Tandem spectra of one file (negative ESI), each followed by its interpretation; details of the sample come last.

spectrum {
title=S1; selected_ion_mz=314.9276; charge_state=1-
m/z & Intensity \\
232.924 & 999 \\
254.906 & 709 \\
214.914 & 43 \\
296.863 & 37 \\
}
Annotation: Likely inorganic or metal-containing ion. Confidence 0.80. Retention 0.8 min. Energy setting: 30.

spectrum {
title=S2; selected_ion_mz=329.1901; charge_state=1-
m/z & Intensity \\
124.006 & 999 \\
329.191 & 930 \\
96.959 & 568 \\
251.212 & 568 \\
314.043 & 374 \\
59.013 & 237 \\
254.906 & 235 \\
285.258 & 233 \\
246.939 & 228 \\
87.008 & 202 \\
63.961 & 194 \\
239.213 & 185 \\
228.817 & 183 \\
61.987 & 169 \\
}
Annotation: Unassigned. Retention 0.8 min. Energy setting: 30.

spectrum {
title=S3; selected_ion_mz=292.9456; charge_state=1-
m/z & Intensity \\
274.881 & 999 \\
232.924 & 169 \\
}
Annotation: Likely inorganic or metal-containing ion. A better scan would help confirm this. Confidence 0.78. The spectrum may be mixed. Retention 0.8 min. Energy setting: 30.

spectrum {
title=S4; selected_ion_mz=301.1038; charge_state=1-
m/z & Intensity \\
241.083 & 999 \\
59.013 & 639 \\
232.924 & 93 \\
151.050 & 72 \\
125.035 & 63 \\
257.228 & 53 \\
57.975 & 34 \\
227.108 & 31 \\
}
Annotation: Ion formula probably C12H17N2O7-. Another ion of the same compound would help confirm this. Retention 0.8 min. Energy setting: 30.

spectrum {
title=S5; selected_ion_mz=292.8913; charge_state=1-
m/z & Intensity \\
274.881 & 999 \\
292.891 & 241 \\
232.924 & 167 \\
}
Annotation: Ion formula probably C5H3Cl2O8S-. Confidence 0.70. Retention 0.8 min. Energy setting: 30.
Peak formulas, by exact mass: 232.924 C4H3Cl2O7- (COS lost); 274.881 C5HCl2O7S- (H2O lost); 292.891 C5H3Cl2O8S- (precursor)

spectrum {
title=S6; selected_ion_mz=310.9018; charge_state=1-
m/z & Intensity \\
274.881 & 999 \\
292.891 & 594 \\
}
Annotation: Likely inorganic or metal-containing ion. Confidence 0.80. Retention 0.8 min. Energy setting: 30.

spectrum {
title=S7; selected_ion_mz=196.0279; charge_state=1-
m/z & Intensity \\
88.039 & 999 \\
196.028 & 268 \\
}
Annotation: Ion formula probably C5H10NO5S-. Confidence 0.52. Retention 0.9 min. Energy setting: 30.
Peak formulas, by exact mass: 88.039 C3H6NO2- (C2H4O3S lost); 196.028 C5H10NO5S- (precursor)
Chance of each structure for C5H11NO5S [M-H]-: 0.47 Tauropine, CC(NCCS(=O)(=O)O)C(=O)O; 0.53 not listed

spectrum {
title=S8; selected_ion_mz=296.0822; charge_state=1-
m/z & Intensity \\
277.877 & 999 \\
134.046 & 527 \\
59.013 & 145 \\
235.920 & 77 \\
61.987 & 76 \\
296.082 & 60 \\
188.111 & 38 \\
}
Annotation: Ion formula probably C11H14N5O3S-. Some main peaks are unassigned, so the spectrum may be mixed. The spectrum may be mixed. Retention 0.9 min. Energy setting: 30.

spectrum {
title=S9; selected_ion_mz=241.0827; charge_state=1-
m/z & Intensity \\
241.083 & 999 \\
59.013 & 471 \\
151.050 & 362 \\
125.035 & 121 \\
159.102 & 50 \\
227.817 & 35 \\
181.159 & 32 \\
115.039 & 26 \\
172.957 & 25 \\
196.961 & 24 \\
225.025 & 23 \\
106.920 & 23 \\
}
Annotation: Formula candidates: C10H13N2O5- 0.93. Top candidate: [M-H]- of C10H14N2O5. Under C10H13N2O5-: fragment formulas: 151.050 C7H7N2O2-, 125.035 C5H5N2O2-, 115.039 C5H7O3-, 59.013 C2H3O2-. Retention 0.9 min. Energy setting: 30.

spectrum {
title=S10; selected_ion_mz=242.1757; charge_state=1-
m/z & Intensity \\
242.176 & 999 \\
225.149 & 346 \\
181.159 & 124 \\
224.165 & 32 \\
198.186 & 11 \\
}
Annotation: Ion formula probably C13H24NO3-. This spectrum alone may not be enough to confirm it. Retention 0.9 min. Energy setting: 30.

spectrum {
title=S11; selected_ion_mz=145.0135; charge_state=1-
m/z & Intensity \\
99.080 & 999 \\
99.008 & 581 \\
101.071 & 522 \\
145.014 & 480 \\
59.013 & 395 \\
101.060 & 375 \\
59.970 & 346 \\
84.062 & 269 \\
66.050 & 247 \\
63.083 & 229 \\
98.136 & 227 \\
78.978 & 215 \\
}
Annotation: Ion formula probably C5H5O5-. A better scan would help confirm this. The spectrum may be mixed. Retention 0.9 min. Energy setting: 30.

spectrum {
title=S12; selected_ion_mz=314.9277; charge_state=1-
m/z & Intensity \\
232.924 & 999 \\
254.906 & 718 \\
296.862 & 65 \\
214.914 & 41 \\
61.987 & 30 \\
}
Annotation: Likely inorganic or metal-containing ion. Confidence 0.80. Retention 0.9 min. Energy setting: 30.

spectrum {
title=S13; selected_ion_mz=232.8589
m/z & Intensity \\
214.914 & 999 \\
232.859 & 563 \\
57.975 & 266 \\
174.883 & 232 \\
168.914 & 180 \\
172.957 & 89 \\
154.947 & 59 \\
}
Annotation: Likely inorganic or metal-containing ion. Confidence 0.80. The spectrum may be mixed. Retention 0.9 min. Energy setting: 30.

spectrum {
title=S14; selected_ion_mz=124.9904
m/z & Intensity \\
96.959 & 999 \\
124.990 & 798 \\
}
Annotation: C2H5O4S-; most likely C2H6O4S as [M-H]-. No structure assigned. Confidence 0.85. Retention 0.9 min. Energy setting: 30.
Peak formulas, by exact mass: 96.959 HO4S- (C2H4 lost); 124.990 C2H5O4S- (precursor)
Chance of each structure for C2H6O4S [M-H]-: 0.48 Isethionic acid, O=S(=O)(O)CCO; 0.18 Ethyl sulfate, CCOS(=O)(=O)O; 0.34 not listed

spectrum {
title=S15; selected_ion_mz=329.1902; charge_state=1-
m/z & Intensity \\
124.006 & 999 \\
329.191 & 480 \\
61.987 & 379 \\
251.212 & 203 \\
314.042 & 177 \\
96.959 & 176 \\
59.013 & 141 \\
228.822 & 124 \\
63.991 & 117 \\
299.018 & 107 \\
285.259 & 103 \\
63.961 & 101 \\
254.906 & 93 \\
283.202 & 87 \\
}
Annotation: Formula candidates: C16H29N2O3S- 0.32. Retention 0.9 min. Energy setting: 30.

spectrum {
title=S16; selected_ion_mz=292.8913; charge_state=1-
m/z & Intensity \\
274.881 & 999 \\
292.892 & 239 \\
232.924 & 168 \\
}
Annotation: Ion formula probably C5H3Cl2O8S-. Confidence 0.70. Retention 0.9 min. Energy setting: 30.
Peak formulas, by exact mass: 232.924 C4H3Cl2O7- (COS lost); 274.881 C5HCl2O7S- (H2O lost); 292.892 C5H3Cl2O8S- (precursor)

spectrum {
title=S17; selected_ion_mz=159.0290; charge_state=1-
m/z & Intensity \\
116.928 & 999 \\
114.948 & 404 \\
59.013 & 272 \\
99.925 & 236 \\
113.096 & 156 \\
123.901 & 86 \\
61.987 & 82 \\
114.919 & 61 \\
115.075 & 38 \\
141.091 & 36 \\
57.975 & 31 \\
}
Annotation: Ion formula C6H7O5-; adduct and structure open. The spectrum may be mixed. Retention 0.9 min. Energy setting: 30.

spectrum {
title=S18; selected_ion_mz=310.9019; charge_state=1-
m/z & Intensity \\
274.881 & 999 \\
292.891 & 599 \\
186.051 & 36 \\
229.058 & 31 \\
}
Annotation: Likely inorganic or metal-containing ion. Confidence 0.80. Retention 0.9 min. Energy setting: 30.

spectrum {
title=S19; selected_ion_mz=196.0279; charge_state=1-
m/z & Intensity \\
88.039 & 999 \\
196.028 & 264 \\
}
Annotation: Ion formula probably C5H10NO5S-. Confidence 0.52. Retention 0.9 min. Energy setting: 30.
Peak formulas, by exact mass: 88.039 C3H6NO2- (C2H4O3S lost); 196.028 C5H10NO5S- (precursor)
Chance of each structure for C5H11NO5S [M-H]-: 0.47 Tauropine, CC(NCCS(=O)(=O)O)C(=O)O; 0.53 not listed

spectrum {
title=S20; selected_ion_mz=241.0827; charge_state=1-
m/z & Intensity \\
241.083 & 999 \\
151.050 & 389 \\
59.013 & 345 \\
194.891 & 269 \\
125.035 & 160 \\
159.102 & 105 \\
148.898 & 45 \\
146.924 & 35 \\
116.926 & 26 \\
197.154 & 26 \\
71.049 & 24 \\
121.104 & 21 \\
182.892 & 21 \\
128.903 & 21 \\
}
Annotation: Not annotated. Retention 0.9 min. Energy setting: 30.

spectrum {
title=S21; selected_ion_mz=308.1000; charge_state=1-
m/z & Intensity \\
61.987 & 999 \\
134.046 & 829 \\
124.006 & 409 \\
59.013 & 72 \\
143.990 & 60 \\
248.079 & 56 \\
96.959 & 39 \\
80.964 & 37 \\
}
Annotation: Ion formula probably C12H14N5O5-. Confidence 0.75. Retention 0.9 min. Energy setting: 30.
Peak formulas, by exact mass: 59.013 C2H3O2-; 134.046 C5H4N5- (C7H10O5 lost)

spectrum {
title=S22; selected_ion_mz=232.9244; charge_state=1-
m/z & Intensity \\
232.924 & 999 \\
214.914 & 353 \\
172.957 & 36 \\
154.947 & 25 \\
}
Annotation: Likely inorganic or metal-containing ion. Confidence 0.80. Retention 0.9 min. Energy setting: 30.

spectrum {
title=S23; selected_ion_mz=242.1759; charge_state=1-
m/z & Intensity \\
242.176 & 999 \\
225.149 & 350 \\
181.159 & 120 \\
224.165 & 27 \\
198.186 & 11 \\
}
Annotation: Ion formula probably C13H24NO3-. This spectrum alone may not be enough to confirm it. Retention 0.9 min. Energy setting: 30.

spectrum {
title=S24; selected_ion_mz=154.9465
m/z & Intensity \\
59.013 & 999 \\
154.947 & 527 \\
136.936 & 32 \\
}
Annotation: Ion formula probably C2H3O4S2-. Confidence 0.69. The spectrum may be mixed. Retention 1.0 min. Energy setting: 30.
Peak formulas, by exact mass: 59.013 C2H3O2- (O2S2 lost); 154.947 C2H3O4S2- (precursor)

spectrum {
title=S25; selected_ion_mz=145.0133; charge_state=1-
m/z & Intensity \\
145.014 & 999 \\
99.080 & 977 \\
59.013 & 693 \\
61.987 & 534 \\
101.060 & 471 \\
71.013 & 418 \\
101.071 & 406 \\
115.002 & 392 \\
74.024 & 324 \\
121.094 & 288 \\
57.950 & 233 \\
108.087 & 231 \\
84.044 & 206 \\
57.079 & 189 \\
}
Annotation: Ion formula C5H5O5-; adduct and structure open. A better scan would help confirm this. The spectrum may be mixed. Retention 1.0 min. Energy setting: 30.

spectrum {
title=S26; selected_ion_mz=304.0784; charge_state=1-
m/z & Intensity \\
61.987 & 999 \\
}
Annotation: Formula candidates: C10H14N3O8- 0.79; C16H12F2NO3- 0.20. Retention 1.0 min. Energy setting: 30.

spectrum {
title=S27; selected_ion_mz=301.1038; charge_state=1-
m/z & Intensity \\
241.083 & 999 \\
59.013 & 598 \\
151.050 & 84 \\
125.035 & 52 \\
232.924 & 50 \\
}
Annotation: Ion formula C12H17N2O7-; adduct and structure open. Another ion of the same compound would help confirm this. Retention 1.0 min. Energy setting: 30.

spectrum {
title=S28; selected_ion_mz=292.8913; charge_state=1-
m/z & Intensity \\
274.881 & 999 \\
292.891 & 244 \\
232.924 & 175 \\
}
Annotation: Likely inorganic or metal-containing ion. A better scan would help confirm this. Confidence 0.78. Retention 1.0 min. Energy setting: 30.

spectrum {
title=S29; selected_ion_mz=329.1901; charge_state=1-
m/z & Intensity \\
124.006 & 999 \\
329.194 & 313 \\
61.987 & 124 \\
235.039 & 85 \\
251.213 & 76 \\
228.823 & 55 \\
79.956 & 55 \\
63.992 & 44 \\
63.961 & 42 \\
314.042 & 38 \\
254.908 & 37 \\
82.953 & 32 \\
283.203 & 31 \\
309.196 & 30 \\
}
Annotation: Formula candidates: C16H29N2O3S- 0.13. Retention 1.0 min. Energy setting: 30.

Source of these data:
Organism: Mus musculus
Mass spectrometer: Thermo Q Exactive HF-X Orbitrap
Sample metadata: genotype: hepatic Pptc7 knockout; extract: acetonitrile/methanol/water 4/4/2; material: Liver; method: HILIC negative mode; treatment: fasting 18 h; chromatography: HILIC; Merck ZIC-HILIC (2.1x100 mm, 3.5 μm)
Project: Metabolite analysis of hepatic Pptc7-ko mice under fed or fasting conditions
